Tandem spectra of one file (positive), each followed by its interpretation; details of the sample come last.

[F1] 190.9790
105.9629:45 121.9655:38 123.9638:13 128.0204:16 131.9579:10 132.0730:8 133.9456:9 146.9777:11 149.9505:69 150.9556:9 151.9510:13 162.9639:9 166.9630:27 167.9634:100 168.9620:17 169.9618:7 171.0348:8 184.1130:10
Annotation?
Reads as inorganic or metal-containing ion. tR 0.3 min.

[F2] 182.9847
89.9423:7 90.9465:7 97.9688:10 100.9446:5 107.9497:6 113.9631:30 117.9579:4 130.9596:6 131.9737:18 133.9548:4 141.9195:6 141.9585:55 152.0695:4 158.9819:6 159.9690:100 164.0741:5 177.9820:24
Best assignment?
Reads as inorganic or metal-containing ion. tR 0.3 min.

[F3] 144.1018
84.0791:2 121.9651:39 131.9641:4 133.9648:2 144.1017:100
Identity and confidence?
The ion is C7H14NO2+. tR 0.3 min.

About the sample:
Organism: Citrus sinensis
Mass spectrometer: maXis 4G
Preparation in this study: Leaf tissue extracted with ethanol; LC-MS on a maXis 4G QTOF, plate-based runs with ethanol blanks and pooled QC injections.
Strain: Valencia orange
Material: leaf
Extract: ethanol
Data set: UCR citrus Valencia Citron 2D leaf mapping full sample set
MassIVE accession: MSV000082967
